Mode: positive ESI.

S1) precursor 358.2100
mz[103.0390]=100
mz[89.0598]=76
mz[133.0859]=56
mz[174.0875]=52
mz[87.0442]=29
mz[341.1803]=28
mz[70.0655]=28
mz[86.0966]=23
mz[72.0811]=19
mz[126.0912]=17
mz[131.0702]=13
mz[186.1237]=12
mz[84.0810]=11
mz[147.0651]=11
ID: Small ions: 103.0390 C4H7O3+, 89.0598 C4H9O2+, 87.0442 C4H7O2+, 86.0966 C5H12N+, 84.0810 C5H10N+, 72.0811 C4H10N+, 70.0655 C4H8N+. Possible markers: 89.0598 (polyethylene glycol unit), 86.0966 (leucine or isoleucine immonium), 70.0655 (proline immonium). Observed at 1.9 min.

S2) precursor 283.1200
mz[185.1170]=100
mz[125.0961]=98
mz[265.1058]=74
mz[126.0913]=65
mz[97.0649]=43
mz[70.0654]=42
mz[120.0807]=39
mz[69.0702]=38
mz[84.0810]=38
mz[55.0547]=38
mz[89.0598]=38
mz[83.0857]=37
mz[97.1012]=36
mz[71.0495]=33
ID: Small ions: 120.0807 C8H10N+, 97.1012 C7H13+, 89.0598 C4H9O2+, 84.0810 C5H10N+, 83.0857 C6H11+, 71.0495 C4H7O+, 70.0654 C4H8N+, 69.0702 C5H9+, 55.0547 C4H7+. Possible markers: 120.0807 (phenylalanine immonium), 89.0598 (polyethylene glycol unit), 84.0810 (lysine or pipecolate immonium). Observed at 1.9 min.

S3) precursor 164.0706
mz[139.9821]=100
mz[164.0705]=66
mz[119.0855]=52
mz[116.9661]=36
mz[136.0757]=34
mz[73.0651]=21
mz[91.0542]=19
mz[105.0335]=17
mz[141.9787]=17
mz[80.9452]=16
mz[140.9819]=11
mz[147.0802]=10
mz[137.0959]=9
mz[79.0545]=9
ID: Best ion formula, uncertain: C9H10NO2+. A better scan would help confirm this. Much of the strong signal is not assigned to this ion. Observed at 1.9 min.

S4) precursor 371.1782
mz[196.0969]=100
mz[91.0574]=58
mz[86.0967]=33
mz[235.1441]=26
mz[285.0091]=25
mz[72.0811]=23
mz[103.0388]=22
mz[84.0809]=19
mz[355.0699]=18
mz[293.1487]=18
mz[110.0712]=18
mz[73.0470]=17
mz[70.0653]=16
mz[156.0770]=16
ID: Small ions: 103.0388 C4H7O3+, 86.0967 C5H12N+, 84.0809 C5H10N+, 72.0811 C4H10N+, 70.0653 C4H8N+. Possible markers: 86.0967 (leucine or isoleucine immonium), 84.0809 (lysine or pipecolate immonium), 70.0653 (proline immonium). Observed at 1.9 min.

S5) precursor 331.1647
mz[254.1175]=100 C16H16NO2+ (loss of C2H7NO2)
mz[331.1651]=34 C18H23N2O4+ precursor
mz[72.0811]=34 C4H10N+
mz[239.1178]=28 C15H15N2O+ (loss of C3H8O3)
mz[173.1286]=25 C8H17N2O2+ (loss of C10H6O2)
mz[201.1235]=22 C9H17N2O3+ (loss of C9H6O)
mz[282.1115]=18 C17H16NO3+ (loss of CH7NO)
mz[255.1210]=17
mz[233.1496]=17
mz[299.1386]=16 C17H19N2O3+ (loss of CH4O)
mz[128.1070]=13 C7H14NO+
mz[296.1276]=13 C18H18NO3+ (loss of H2O + NH3)
mz[86.0966]=13 C5H12N+
mz[107.0492]=11 C7H7O+
ID: Best ion formula, uncertain: C18H23N2O4+. A better scan would help confirm this. (p = 0.78). Observed at 2.0 min.

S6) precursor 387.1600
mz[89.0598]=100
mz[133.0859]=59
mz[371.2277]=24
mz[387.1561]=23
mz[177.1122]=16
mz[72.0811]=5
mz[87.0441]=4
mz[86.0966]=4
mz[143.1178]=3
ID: Small ions: 89.0598 C4H9O2+. Possible markers: 89.0598 (polyethylene glycol unit). Tentative formulas, best first: C13H27N2O11+, score 0.15. Observed at 2.0 min.

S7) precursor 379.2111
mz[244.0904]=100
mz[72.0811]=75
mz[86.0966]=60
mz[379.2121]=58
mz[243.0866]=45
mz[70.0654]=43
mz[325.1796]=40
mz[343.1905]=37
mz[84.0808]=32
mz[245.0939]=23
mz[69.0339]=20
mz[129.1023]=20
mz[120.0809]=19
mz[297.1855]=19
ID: Precursor loses 2 H2O to 343.1905, 3 H2O to 325.1796. Small ions: 120.0809 C8H10N+, 86.0966 C5H12N+, 84.0808 C5H10N+, 72.0811 C4H10N+, 70.0654 C4H8N+, 69.0339 C4H5O+. Possible markers: 120.0809 (phenylalanine immonium), 86.0966 (leucine or isoleucine immonium), 84.0808 (lysine or pipecolate immonium). Observed at 2.0 min.

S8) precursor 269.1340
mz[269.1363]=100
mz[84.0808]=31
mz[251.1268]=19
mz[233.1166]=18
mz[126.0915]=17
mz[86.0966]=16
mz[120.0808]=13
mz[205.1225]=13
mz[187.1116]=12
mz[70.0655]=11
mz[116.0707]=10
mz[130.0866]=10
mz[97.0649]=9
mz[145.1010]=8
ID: Small ions: 145.1010 C11H13+, 130.0866 C6H12NO2+, 116.0707 C5H10NO2+, 86.0966 C5H12N+, 70.0655 C4H8N+. Possible markers: 86.0966 (leucine or isoleucine immonium), 70.0655 (proline immonium). Observed at 2.1 min.

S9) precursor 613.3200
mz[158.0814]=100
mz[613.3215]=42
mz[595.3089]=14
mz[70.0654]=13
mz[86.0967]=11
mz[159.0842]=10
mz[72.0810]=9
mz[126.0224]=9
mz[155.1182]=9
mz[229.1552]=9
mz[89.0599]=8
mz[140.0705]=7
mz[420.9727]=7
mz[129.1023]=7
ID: Precursor loses H2O to 595.3089. Small ions: 155.1182 C8H15N2O+, 89.0599 C4H9O2+, 86.0967 C5H12N+, 72.0810 C4H10N+, 70.0654 C4H8N+. Observed at 2.1 min.

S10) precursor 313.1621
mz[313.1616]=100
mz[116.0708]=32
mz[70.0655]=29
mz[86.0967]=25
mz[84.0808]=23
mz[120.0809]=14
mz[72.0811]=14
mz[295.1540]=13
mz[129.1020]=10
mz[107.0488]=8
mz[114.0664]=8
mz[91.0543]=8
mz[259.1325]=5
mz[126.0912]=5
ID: Small ions: 120.0809 C8H10N+, 116.0708 C5H10NO2+, 91.0543 C7H7+, 86.0967 C5H12N+, 84.0808 C5H10N+, 72.0811 C4H10N+, 70.0655 C4H8N+. Possible markers: 120.0809 (phenylalanine immonium), 91.0543 (benzyl or tropylium), 86.0967 (leucine or isoleucine immonium). Observed at 2.1 min.

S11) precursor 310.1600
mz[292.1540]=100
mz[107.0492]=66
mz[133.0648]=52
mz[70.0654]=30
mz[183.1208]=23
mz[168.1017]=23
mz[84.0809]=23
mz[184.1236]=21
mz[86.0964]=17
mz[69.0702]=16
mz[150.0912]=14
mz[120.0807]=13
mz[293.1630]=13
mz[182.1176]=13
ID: Small ions: 120.0807 C8H10N+, 86.0964 C5H12N+, 84.0809 C5H10N+, 70.0654 C4H8N+, 69.0702 C5H9+. Possible markers: 86.0964 (leucine or isoleucine immonium), 84.0809 (lysine or pipecolate immonium), 70.0654 (proline immonium). Observed at 2.1 min.

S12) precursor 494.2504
mz[351.1552]=100 C17H23N2O6+ (loss of C7H13NO2)
mz[180.1019]=35 C10H14NO2+
mz[352.1593]=20
mz[291.1337]=19 C15H19N2O4+
mz[292.1171]=19 C15H18NO5+
mz[233.1282]=15 C13H17N2O2+
mz[334.1271]=15 C17H20NO6+ (loss of C7H16N2O2)
mz[86.0964]=12 C5H12N+
mz[70.0655]=11 C4H8N+
mz[494.2503]=11 C24H36N3O8+ precursor
mz[126.0912]=10 C7H12NO+
mz[333.1442]=10 C17H21N2O5+ (loss of C7H15NO3)
mz[192.1026]=9 C11H14NO2+
mz[232.0965]=9 C13H14NO3+
ID: Best ion formula, uncertain: C24H36N3O8+. (p = 0.59). Observed at 2.1 min.

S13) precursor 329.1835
mz[72.0811]=100 C4H10N+
mz[171.1493]=75 C9H19N2O+ (loss of C8H7NaO2)
mz[329.1827]=58 C17H26N2NaO3+ precursor
mz[270.1815]=49 C16H25NNaO+ (loss of CHNO2)
mz[199.1442]=39 C10H19N2O2+ (loss of C7H7NaO)
mz[204.0635]=28 C9H11NNaO3+ (loss of C8H15N)
mz[86.0966]=24 C5H12N+
mz[70.0654]=16 C4H8N+
mz[84.0809]=14 C5H10N+
mz[98.9841]=13
mz[116.0707]=12 C5H10NO2+
mz[311.1986]=12
mz[171.1131]=9 C8H15N2O2+ (loss of C9H11NaO)
mz[231.1711]=9
ID: Best ion formula, uncertain: C17H26N2NaO3+. Another ion of the same compound would help confirm this. (p = 0.69). Observed at 2.1 min.

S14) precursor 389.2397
mz[86.0966]=100 C5H12N+
mz[173.1286]=79 C8H17N2O2+
mz[126.0914]=61 C7H12NO+
mz[189.1234]=50 C8H17N2O3+
mz[164.0707]=48 C9H10NO2+
mz[182.0813]=45 C9H12NO3+
mz[201.1234]=43 C9H17N2O3+ (loss of C8H16N2O3)
mz[83.0857]=16 C6H11+
mz[372.1654]=14
mz[291.1698]=12 C16H23N2O3+ (loss of CH10N2O3)
mz[246.0969]=7 C10H16NO6+ (loss of C7H17N3)
mz[174.1321]=7
mz[314.2072]=6 C15H28N3O4+ (loss of C2H5NO2)
mz[55.0548]=6 C4H7+
ID: Ion C17H33N4O6+, likely [M+H]+ of C17H32N4O6; structure open. (p = 0.89). Observed at 2.1 min.
Ranked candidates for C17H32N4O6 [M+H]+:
- CC(C)CC(NC(=O)C(N)CO)C(=O)NC(CC(C)C)C(=O)NCC(=O)O (in silico), p=12%
- CCC(C)C(NC(=O)C(N)CO)C(=O)NC(CC(C)C)C(=O)NCC(=O)O (in silico), p=3%
- none of these, p=85%

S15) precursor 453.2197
mz[151.1118]=100 C10H15O+
mz[453.2224]=71 C22H33N2O8+ precursor
mz[256.0812]=63 C11H14NO6+ (loss of C11H19NO2)
mz[147.1127]=55 C6H15N2O2+
mz[328.1389]=55 C15H22NO7+ (loss of C7H11NO)
mz[238.0707]=44 C11H12NO5+
mz[72.0811]=35 C4H10N+
mz[126.0914]=32 C7H12NO+
mz[109.0649]=29 C7H9O+
mz[130.0861]=28 C6H12NO2+
mz[70.0655]=27 C4H8N+
mz[86.0967]=27 C5H12N+
mz[220.0602]=23 C11H10NO4+
mz[84.0809]=22 C5H10N+
ID: Ion C22H33N2O8+, likely [M+H]+ of C22H32N2O8; structure open. (p = 0.77). Observed at 2.2 min.

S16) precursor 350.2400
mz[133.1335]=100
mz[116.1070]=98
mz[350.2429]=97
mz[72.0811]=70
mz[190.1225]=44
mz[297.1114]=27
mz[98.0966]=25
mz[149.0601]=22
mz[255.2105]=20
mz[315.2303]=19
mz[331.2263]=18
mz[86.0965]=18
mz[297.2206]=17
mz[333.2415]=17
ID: Small ions: 133.1335 C6H17N2O+, 98.0966 C6H12N+, 86.0965 C5H12N+, 72.0811 C4H10N+. Possible markers: 86.0965 (leucine or isoleucine immonium). Observed at 2.2 min.

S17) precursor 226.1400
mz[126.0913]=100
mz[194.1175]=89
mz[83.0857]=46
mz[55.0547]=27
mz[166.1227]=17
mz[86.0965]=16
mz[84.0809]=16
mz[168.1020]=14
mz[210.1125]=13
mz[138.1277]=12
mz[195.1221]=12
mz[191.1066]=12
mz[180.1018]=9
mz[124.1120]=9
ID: Small ions: 86.0965 C5H12N+, 84.0809 C5H10N+, 83.0857 C6H11+, 55.0547 C4H7+. Possible markers: 86.0965 (leucine or isoleucine immonium), 84.0809 (lysine or pipecolate immonium). Observed at 2.3 min.

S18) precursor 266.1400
mz[234.1101]=100
mz[203.1059]=43 C13H15O2+ (loss of CH5NO2)
mz[133.0647]=35 C9H9O+ (loss of C5H11NO3)
mz[95.0855]=33 C7H11+ (loss of C7H9NO4)
mz[231.1014]=29 C14H15O3+ (loss of H2O + NH3)
mz[84.0808]=29 C5H10N+ (loss of C9H10O4)
mz[145.0651]=27 C10H9O+ (loss of C4H11NO3)
mz[249.1114]=27 C14H17O4+ (loss of NH3)
mz[81.0701]=26 C6H9+ (loss of C8H11NO4)
mz[56.9652]=26
mz[171.0800]=22 C12H11O+ (loss of C2H9NO3)
mz[126.0911]=21 C7H12NO+ (loss of C7H8O3)
mz[207.1008]=20 C12H15O3+ (loss of C2H5NO)
mz[107.0854]=20 C8H11+ (loss of C6H9NO4)
ID: Best ion formula, uncertain: C14H20NO4+. A better scan would help confirm this. (p = 0.83). Observed at 2.3 min.

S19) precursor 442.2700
mz[206.1176]=100 C12H16NO2+
mz[72.0811]=65 C4H10N+
mz[442.2713]=63 C25H36N3O4+ precursor
mz[86.0965]=26 C5H12N+
mz[70.0655]=26 C4H8N+
mz[84.0808]=24 C5H10N+
mz[205.1346]=15 C12H17N2O+
mz[136.0755]=15 C8H10NO+
mz[116.0705]=14 C5H10NO2+
mz[107.0492]=13 C7H7O+
mz[207.1204]=12
mz[294.2170]=12 C16H28N3O2+ (loss of C9H8O2)
mz[129.1024]=10 C6H13N2O+
mz[126.0913]=10 C7H12NO+
ID: Ion C25H36N3O4+, likely [M+H]+ of C25H35N3O4; structure open. (p = 0.83). Observed at 2.3 min.
Ranked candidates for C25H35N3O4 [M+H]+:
- NCCCCN(CCCNC(=O)CCc1ccc(O)cc1)C(=O)CCc1ccc(O)cc1 (in silico), p=9%
- O=C(CCc1ccc(O)cc1)NCCCCNCCCNC(=O)CCc1ccc(O)cc1 (in silico), p=5%
- none of these, p=86%

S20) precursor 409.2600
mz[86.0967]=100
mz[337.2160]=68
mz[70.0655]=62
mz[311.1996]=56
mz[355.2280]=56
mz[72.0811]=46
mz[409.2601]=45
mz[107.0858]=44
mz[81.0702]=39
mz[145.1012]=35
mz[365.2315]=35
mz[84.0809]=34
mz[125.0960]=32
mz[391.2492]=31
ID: Precursor loses H2O to 391.2492. Tentative formulas, best first: C24H33N4O2+, score 0.54. Top candidate: [M+H]+ of C24H32N4O2. If C24H33N4O2+: assigned ions: 391.2492 C24H31N4O+, 365.2315 C22H29N4O+, 311.1996 C21H27O2+, 145.1012 C11H13+, 125.0960 C8H13O+, 107.0858 C8H11+, 86.0967 C5H12N+, 84.0809 C5H10N+, 81.0702 C6H9+, 72.0811 C4H10N+, 70.0655 C4H8N+. Observed at 2.3 min.

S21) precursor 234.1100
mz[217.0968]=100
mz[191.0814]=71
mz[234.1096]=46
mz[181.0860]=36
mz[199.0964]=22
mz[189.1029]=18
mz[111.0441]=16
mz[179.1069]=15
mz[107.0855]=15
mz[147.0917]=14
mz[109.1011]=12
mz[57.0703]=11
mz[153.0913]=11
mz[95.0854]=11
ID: Ion formula C11H17NNaO3+; adduct and structure open. Another ion of the same compound would help confirm this. Much of the strong signal is not assigned to this ion. Observed at 2.4 min.

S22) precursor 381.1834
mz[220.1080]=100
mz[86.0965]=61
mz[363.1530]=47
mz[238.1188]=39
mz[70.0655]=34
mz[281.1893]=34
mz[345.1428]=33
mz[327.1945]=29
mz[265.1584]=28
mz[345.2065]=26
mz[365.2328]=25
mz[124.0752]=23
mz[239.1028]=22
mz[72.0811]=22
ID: Precursor loses HCl to 345.2065. Small ions: 86.0965 C5H12N+, 72.0811 C4H10N+, 70.0655 C4H8N+. Possible markers: 86.0965 (leucine or isoleucine immonium), 70.0655 (proline immonium). Observed at 2.4 min.

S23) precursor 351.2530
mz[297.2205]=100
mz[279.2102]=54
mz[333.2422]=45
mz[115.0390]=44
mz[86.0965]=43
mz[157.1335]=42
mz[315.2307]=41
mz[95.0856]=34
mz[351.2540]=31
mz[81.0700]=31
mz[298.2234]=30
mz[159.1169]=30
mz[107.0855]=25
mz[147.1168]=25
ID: Precursor loses H2O to 333.2422, 2 H2O to 315.2307, 3 H2O to 297.2205. Small ions: 159.1169 C12H15+, 147.1168 C11H15+, 115.0390 C5H7O3+, 107.0855 C8H11+, 95.0856 C7H11+, 86.0965 C5H12N+, 81.0700 C6H9+. Possible markers: 86.0965 (leucine or isoleucine immonium). Observed at 2.4 min.

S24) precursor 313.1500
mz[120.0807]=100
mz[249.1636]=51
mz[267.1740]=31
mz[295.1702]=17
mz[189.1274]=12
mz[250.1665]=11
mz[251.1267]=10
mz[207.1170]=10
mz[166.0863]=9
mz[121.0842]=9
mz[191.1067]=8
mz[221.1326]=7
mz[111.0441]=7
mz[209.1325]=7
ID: Small ions: 120.0807 C8H10N+. Possible markers: 120.0807 (phenylalanine immonium). Observed at 2.4 min.

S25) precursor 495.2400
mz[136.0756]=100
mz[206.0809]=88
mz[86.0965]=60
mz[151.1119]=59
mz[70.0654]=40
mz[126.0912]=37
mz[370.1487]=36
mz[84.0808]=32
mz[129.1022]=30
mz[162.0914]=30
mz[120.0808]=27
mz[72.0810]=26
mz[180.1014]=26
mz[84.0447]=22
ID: Small ions: 120.0808 C8H10N+, 86.0965 C5H12N+, 84.0808 C5H10N+, 84.0447 C4H6NO+, 72.0810 C4H10N+, 70.0654 C4H8N+. Possible markers: 120.0808 (phenylalanine immonium), 86.0965 (leucine or isoleucine immonium), 84.0808 (lysine or pipecolate immonium). Observed at 2.4 min.

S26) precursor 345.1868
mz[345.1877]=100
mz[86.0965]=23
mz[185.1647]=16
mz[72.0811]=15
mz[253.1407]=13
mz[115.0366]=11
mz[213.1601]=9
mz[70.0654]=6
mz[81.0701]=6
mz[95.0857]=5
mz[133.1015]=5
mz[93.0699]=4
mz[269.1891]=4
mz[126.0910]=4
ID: Small ions: 133.1015 C10H13+, 95.0857 C7H11+, 93.0699 C7H9+, 86.0965 C5H12N+, 81.0701 C6H9+, 72.0811 C4H10N+, 70.0654 C4H8N+. Possible markers: 86.0965 (leucine or isoleucine immonium), 70.0654 (proline immonium). Observed at 2.5 min.

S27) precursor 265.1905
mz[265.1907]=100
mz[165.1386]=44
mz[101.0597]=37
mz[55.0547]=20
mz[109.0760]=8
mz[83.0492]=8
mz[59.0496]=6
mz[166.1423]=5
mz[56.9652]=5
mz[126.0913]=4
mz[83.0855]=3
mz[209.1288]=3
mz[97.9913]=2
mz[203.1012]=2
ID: Small ions: 165.1386 C10H17N2+, 109.0760 C6H9N2+, 83.0855 C6H11+, 59.0496 C3H7O+, 55.0547 C4H7+. Tentative formulas, best first: C15H25N2O2+, score 0.31. Observed at 2.5 min.

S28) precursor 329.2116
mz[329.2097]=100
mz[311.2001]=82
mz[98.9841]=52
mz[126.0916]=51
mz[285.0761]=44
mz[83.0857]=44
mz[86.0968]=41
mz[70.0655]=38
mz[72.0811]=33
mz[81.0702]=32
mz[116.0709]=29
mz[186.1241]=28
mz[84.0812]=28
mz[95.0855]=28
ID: Precursor loses H2O to 311.2001. Small ions: 116.0709 C5H10NO2+, 95.0855 C7H11+, 86.0968 C5H12N+, 84.0812 C5H10N+, 83.0857 C6H11+, 81.0702 C6H9+, 72.0811 C4H10N+, 70.0655 C4H8N+. Possible markers: 86.0968 (leucine or isoleucine immonium), 84.0812 (lysine or pipecolate immonium), 70.0655 (proline immonium). Observed at 2.5 min.

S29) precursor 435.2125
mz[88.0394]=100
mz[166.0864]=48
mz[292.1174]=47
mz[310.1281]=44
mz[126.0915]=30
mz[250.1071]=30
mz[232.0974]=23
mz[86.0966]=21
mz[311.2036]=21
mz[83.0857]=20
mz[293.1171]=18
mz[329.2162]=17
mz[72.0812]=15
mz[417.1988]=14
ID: Small ions: 88.0394 C3H6NO2+, 86.0966 C5H12N+, 83.0857 C6H11+, 72.0812 C4H10N+. Possible markers: 86.0966 (leucine or isoleucine immonium). Observed at 2.6 min.

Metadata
Organism or sample type: Rattus norvegicus
Instrument: Q Exactive
Study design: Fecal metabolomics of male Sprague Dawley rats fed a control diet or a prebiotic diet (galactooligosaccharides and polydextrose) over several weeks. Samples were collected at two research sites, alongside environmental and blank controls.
Run details: material: feces
Study: ONR RatStudy
Repository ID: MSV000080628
